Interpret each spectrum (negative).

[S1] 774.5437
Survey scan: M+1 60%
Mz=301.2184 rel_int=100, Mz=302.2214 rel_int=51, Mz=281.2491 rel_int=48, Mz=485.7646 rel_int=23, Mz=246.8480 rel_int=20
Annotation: Tentatively the lipid PE O-40:7 (C45H78NO7P, [M-H]-). This scan alone may not settle the call. (p = 0.55). Eluted at 826 s. CE 30.
Peak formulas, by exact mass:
m/z 281.2491 C18H33O2-

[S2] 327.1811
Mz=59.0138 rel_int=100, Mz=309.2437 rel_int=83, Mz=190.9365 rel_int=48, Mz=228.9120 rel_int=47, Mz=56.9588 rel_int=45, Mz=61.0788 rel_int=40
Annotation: Best ion formula, uncertain: C17H27O6-. This scan alone may not settle the call. The spectrum may be mixed. Eluted at 825 s. CE 30.

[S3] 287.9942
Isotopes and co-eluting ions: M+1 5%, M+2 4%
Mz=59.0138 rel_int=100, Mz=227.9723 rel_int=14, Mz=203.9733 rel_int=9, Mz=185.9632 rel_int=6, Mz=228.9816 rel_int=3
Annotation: Neutral losses: C2H4O2 to 227.9723. Candidate ion formulas, none certain: C8H8N3O5P2-, score 0.39; C6H11NO8PS-, score 0.11. Eluted at 827 s. CE 30.

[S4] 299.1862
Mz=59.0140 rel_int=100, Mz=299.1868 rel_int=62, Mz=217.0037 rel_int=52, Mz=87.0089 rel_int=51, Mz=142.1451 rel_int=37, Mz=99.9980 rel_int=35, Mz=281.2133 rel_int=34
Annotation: Best ion formula, uncertain: C16H27O5-. The spectrum may be mixed. Eluted at 823 s. CE 30.

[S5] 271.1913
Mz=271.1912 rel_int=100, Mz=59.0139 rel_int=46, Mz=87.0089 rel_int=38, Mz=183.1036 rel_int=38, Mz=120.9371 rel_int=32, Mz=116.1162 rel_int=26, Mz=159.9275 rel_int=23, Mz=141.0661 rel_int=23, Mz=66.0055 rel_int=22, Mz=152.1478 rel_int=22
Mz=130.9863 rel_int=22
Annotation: Best ion formula, uncertain: C15H27O4-. The spectrum may be mixed. Eluted at 823 s. CE 30.

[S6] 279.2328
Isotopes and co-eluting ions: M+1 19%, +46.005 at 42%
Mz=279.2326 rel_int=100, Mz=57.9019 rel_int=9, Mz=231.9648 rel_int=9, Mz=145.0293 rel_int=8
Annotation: Best ion formula, uncertain: C18H31O2-. Another ion of the same compound would help confirm this. Eluted at 824 s. CE 30.

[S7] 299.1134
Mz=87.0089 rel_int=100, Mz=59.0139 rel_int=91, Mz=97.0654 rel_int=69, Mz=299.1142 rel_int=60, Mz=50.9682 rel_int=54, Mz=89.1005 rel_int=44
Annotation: Best ion formula, uncertain: C14H19O7-. (p = 0.87) The spectrum may be mixed. Eluted at 824 s. CE 30.
Peak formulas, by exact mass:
m/z 59.0139 C2H3O2-
m/z 87.0089 C3H3O3-
m/z 97.0654 C6H9O-
m/z 299.1142 C14H19O7- precursor

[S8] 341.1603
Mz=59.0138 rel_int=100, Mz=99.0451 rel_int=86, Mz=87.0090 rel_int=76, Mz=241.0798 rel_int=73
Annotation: Best ion formula, uncertain: C17H25O7-. (p = 0.81) The spectrum may be mixed. Eluted at 826 s. CE 30.
Peak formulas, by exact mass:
m/z 59.0138 C2H3O2-
m/z 87.0090 C3H3O3-
m/z 99.0451 C5H7O2-

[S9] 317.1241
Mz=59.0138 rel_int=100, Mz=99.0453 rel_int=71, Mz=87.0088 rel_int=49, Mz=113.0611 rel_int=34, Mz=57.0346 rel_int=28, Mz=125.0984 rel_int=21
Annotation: Best ion formula, uncertain: C14H21O8-. (p = 0.57) The spectrum may be mixed. Eluted at 826 s. CE 30.
Peak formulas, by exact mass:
m/z 57.0346 C3H5O-
m/z 59.0138 C2H3O2-
m/z 87.0088 C3H3O3-
m/z 99.0453 C5H7O2-
m/z 113.0611 C6H9O2-

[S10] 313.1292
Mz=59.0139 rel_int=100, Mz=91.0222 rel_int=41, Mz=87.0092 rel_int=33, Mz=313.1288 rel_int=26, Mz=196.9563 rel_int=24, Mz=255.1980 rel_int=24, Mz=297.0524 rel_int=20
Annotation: Best ion formula, uncertain: C15H21O7-. This scan alone may not settle the call. (p = 0.71) The spectrum may be mixed. Eluted at 826 s. CE 30.
Peak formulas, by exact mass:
m/z 59.0139 C2H3O2-
m/z 87.0092 C3H3O3-
m/z 313.1288 C15H21O7- precursor

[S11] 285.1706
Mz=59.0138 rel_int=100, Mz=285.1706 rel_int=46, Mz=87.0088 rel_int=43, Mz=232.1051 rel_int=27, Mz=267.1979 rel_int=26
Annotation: Best ion formula, uncertain: C15H25O5-. (p = 0.62) The spectrum may be mixed. Eluted at 825 s. CE 30.
Peak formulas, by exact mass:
m/z 59.0138 C2H3O2-
m/z 87.0088 C3H3O3-
m/z 285.1706 C15H25O5- precursor

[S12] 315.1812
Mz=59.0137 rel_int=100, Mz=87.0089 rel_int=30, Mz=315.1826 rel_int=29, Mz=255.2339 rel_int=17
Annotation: Best ion formula, uncertain: C16H27O6-. (p = 0.66) The spectrum may be mixed. Eluted at 826 s. CE 30.
Peak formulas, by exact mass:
m/z 59.0137 C2H3O2-
m/z 87.0089 C3H3O3-
m/z 315.1826 C16H27O6- precursor

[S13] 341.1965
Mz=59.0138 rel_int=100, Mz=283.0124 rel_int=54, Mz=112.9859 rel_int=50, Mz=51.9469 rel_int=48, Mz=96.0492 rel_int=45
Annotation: Best ion formula, uncertain: C18H29O6-. The spectrum may be mixed. Eluted at 823 s. CE 30.

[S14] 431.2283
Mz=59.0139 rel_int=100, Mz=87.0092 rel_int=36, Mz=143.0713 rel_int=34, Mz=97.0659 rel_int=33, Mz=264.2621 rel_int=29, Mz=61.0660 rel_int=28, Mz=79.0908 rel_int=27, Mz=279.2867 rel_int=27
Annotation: Best ion formula, uncertain: C21H35O9-. (p = 0.85) The spectrum may be mixed. Eluted at 824 s. CE 30.
Peak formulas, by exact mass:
m/z 59.0139 C2H3O2-
m/z 61.0660 C3H9O-
m/z 87.0092 C3H3O3-
m/z 97.0659 C6H9O-
m/z 143.0713 C7H11O3-

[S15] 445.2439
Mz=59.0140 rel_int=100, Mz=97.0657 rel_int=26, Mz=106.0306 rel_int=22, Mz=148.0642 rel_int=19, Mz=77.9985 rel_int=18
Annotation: Best ion formula, uncertain: C22H37O9-. (p = 0.80) The spectrum may be mixed. Eluted at 824 s. CE 30.
Peak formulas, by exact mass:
m/z 59.0140 C2H3O2-
m/z 97.0657 C6H9O-

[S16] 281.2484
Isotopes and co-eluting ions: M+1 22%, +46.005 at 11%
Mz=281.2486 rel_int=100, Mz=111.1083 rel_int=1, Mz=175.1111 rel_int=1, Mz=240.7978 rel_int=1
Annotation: Best ion formula, uncertain: C18H33O2-. This scan alone may not settle the call. Eluted at 827 s. CE 30.

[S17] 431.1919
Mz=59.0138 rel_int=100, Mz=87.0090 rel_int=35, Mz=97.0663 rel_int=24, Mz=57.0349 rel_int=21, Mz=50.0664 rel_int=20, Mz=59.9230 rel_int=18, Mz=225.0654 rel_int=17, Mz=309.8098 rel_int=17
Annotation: Best ion formula, uncertain: C20H31O10-. (p = 0.83) The spectrum may be mixed. Eluted at 823 s. CE 30.
Peak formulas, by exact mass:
m/z 57.0349 C3H5O-
m/z 59.0138 C2H3O2-
m/z 87.0090 C3H3O3-
m/z 97.0663 C6H9O-

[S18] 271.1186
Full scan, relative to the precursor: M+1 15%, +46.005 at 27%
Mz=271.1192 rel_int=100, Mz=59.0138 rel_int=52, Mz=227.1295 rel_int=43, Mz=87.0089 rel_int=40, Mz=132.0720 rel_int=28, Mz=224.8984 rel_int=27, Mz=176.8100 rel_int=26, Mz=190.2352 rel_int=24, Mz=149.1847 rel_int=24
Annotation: The ion is C13H19O6-. This scan alone may not settle the call. (p = 0.96). Eluted at 827 s. CE 30.
Peak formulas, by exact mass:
m/z 59.0138 C2H3O2-
m/z 87.0089 C3H3O3-
m/z 227.1295 C12H19O4- loss of CO2
m/z 271.1192 C13H19O6- precursor

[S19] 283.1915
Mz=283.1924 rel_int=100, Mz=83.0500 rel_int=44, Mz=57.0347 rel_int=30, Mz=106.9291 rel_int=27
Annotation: Best ion formula, uncertain: C16H27O4-. (p = 0.64) The spectrum may be mixed. Eluted at 826 s. CE 30.
Peak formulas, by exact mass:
m/z 57.0347 C3H5O-
m/z 83.0500 C5H7O-
m/z 283.1924 C16H27O4- precursor
Chance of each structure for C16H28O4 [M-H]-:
Koninginin A, CCCCCCC1OC23OC1CCC2C(O)CCC3O: 0.17
none of these: 0.83

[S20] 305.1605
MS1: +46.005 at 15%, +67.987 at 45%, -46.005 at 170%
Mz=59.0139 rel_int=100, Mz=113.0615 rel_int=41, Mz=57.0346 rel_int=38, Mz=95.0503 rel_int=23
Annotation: Best ion formula, uncertain: C14H25O7-. (p = 0.57). Eluted at 826 s. CE 30.
Peak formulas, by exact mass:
m/z 57.0346 C3H5O-
m/z 59.0139 C2H3O2-
m/z 95.0503 C6H7O-
m/z 113.0615 C6H9O2-

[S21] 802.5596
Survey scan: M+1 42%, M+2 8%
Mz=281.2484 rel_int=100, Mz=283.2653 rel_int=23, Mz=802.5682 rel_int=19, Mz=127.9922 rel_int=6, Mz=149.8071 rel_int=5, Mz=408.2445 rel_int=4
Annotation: Likely the lipid PS 37:1 (C43H82NO10P, [M-H]-). (p = 0.72). Eluted at 824 s. CE 30.
Peak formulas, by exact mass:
m/z 281.2484 C18H33O2-
m/z 802.5682 C43H81NO10P- precursor

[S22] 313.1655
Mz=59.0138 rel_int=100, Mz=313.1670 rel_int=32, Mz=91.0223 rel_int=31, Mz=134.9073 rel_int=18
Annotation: Best ion formula, uncertain: C16H25O6-. This scan alone may not settle the call. (p = 0.87) The spectrum may be mixed. Eluted at 824 s. CE 30.
Peak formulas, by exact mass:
m/z 59.0138 C2H3O2-
m/z 313.1670 C16H25O6- precursor

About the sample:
Organism or sample type: Caenorhabditis elegans
Instrument: Thermo Orbitrap ID-X Tribrid
Sample: genotype: osm-8(dr170) ptr-23(dr180) double mutant; medium: NGM plates with OP50, 51 mM NaCl; time: day 1 adult; method: negative mode lipidomics, C18; material: whole worms (day 1 adults); chromatography: Reversed phase; Thermo Accucore Vanquish C18+ UHPLC (100 x 2.1mm, 1.5um)
Project: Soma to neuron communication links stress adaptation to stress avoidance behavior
